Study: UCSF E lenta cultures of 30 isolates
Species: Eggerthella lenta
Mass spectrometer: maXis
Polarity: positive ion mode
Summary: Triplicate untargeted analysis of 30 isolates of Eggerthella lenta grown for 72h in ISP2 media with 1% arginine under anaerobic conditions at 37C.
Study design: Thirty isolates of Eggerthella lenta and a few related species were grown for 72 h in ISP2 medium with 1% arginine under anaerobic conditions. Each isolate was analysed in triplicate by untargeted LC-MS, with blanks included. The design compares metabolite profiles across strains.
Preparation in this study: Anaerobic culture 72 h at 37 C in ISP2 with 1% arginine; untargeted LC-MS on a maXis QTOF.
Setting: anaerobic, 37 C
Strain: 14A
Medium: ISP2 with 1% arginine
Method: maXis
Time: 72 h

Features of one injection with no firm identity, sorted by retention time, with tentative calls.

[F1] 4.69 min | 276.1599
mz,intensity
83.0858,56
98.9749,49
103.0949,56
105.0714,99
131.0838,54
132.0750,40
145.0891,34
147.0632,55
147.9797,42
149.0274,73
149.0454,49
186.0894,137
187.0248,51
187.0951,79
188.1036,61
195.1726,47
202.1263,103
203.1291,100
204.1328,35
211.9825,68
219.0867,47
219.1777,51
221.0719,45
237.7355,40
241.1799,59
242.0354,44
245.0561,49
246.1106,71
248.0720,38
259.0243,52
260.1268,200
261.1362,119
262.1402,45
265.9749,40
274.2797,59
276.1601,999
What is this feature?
Ion formula C16H22NO3+; adduct and structure open. This scan alone may not settle the call.

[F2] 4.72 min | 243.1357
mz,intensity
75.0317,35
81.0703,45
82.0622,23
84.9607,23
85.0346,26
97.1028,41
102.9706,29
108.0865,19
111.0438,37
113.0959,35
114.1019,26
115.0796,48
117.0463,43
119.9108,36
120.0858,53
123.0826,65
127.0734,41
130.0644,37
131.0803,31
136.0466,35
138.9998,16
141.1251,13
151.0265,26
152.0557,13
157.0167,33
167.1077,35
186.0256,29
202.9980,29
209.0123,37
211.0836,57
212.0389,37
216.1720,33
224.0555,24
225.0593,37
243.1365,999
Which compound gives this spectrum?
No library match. No formula scored well. By mass alone: 114.1019 C5H12N3+, 81.0703 C6H9+.

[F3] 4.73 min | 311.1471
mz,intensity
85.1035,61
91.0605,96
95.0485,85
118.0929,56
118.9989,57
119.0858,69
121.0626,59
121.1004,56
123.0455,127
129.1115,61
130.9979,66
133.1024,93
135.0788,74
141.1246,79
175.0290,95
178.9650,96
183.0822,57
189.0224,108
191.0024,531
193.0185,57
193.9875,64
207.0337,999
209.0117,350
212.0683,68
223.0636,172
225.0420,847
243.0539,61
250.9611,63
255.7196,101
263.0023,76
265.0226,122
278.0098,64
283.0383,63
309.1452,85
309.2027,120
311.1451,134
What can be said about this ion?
Reads as siloxane background ion. This scan alone may not settle the call. Estimated probability 0.93.

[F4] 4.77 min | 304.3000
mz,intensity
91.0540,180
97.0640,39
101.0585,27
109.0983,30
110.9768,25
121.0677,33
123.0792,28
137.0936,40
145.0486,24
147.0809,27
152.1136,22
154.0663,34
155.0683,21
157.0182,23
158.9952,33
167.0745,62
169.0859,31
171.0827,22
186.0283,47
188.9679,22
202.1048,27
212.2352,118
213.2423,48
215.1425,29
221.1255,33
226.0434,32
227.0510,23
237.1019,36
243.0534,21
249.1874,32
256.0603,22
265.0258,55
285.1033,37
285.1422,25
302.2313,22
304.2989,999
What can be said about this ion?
Best ion formula, uncertain: C21H38N+.

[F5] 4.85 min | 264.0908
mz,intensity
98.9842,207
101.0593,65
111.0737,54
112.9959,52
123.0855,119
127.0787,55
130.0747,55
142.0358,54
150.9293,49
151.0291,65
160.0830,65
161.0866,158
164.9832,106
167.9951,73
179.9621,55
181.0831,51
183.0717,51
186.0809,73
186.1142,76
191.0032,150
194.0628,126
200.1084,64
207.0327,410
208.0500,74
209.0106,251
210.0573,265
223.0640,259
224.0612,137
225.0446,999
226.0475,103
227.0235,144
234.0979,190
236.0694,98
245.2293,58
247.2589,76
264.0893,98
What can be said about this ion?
Reads as siloxane background ion. This scan alone may not settle the call. Estimated probability 0.93.

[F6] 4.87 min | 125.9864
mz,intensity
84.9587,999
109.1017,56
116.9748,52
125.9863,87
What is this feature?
Reads as inorganic or metal-containing ion. Estimated probability 0.80.

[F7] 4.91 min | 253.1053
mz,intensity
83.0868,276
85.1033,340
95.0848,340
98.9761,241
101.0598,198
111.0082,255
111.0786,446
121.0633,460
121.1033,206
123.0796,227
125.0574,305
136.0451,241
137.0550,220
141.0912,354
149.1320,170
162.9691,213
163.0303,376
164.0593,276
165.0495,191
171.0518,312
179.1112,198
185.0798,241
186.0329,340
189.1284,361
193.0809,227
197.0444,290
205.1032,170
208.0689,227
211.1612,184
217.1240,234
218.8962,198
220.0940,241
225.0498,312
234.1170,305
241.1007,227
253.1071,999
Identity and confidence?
Best ion formula, uncertain: C11H18NaO5+.

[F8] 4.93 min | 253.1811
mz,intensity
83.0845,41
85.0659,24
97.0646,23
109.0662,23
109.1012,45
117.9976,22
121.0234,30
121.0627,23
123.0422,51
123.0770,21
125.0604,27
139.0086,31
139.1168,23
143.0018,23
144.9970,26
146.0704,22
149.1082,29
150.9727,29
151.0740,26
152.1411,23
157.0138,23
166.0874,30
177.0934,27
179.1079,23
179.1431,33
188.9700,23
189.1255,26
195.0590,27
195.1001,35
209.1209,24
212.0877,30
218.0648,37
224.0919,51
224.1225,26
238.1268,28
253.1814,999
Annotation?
Best ion formula, uncertain: C15H25O3+. This scan alone may not settle the call.

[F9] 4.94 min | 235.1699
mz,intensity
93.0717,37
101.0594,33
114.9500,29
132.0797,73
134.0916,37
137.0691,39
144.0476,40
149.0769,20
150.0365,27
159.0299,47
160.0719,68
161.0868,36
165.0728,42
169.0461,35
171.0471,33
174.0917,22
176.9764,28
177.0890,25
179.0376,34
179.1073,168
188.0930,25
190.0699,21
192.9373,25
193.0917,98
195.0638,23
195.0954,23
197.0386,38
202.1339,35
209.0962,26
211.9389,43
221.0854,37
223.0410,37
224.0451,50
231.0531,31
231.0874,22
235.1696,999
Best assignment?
Best ion formula, uncertain: C15H23O2+.

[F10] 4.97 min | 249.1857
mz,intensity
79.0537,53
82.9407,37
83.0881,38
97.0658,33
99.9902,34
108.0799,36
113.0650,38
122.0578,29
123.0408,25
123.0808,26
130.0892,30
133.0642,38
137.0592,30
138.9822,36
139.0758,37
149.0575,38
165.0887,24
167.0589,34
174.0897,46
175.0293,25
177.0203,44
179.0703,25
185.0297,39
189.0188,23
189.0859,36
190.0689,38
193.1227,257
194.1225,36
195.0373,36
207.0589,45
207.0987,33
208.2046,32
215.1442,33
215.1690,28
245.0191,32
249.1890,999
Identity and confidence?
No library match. Formula candidates: C16H25O2+ (26% of fragment height). Mass differences fit C4H8 to 193.1227. By mass alone: 97.0658 C6H9O+, 79.0537 C6H7+.

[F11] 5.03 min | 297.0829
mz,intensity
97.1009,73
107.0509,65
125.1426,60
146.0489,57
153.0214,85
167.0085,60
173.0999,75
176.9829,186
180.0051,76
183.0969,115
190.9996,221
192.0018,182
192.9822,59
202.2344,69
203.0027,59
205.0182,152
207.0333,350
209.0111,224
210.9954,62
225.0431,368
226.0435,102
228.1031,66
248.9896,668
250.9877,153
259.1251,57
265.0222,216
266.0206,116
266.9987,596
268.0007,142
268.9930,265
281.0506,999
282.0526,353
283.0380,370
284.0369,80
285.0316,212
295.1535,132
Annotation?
Reads as siloxane background ion. This scan alone may not settle the call. Estimated probability 0.93.

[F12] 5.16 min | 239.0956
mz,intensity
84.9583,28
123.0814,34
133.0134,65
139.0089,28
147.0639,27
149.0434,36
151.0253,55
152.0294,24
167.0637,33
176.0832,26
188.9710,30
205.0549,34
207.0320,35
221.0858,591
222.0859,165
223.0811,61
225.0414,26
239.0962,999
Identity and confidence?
Reads as siloxane background ion. Estimated probability 0.95.

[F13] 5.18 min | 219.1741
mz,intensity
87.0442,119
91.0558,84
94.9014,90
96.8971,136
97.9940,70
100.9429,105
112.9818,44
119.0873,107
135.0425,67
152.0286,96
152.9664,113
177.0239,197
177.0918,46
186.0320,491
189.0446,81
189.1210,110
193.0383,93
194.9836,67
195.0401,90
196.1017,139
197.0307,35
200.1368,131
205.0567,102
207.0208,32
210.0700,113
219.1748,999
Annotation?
Best ion formula, uncertain: C15H23O+. This scan alone may not settle the call. Much of the strong signal is not assigned to this ion.

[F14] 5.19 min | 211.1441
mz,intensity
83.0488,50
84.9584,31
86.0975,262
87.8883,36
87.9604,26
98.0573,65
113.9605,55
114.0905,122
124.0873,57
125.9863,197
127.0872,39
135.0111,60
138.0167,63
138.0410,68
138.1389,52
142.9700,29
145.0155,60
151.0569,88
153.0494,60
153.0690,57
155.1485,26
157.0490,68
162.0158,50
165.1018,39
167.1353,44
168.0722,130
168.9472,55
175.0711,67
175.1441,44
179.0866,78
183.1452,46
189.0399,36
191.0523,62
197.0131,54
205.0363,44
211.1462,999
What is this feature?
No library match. No formula scored well. Mass differences fit C2H6O to 165.1018. By mass alone: 127.0872 C6H11N2O+, 86.0975 C5H12N+.

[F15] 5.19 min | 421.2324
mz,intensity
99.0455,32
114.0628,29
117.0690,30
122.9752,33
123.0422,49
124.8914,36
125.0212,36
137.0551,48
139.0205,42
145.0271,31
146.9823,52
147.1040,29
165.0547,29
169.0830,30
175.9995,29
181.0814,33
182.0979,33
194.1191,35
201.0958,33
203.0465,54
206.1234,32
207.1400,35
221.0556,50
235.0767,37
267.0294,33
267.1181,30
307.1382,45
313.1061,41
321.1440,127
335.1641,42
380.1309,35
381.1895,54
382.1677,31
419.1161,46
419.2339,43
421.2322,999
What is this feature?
Tentatively Tri(butoxyethyl)phosphate, CCCCOCCOP(=O)(OCCOCCCC)OCCOCCCC (C18H39O7P, [M+Na]+).

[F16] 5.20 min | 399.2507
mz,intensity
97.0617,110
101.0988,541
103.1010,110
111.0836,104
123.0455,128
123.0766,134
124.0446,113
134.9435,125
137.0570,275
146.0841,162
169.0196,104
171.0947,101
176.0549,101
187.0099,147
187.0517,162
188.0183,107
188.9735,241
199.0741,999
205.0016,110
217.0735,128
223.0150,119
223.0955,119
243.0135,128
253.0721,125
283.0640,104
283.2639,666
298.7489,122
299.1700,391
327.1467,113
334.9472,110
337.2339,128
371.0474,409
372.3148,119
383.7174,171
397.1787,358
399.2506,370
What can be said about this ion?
Tentatively Tri(butoxyethyl)phosphate, CCCCOCCOP(=O)(OCCOCCCC)OCCOCCCC (C18H39O7P, [M+H]+). Much of the strong signal is not assigned to this ion.
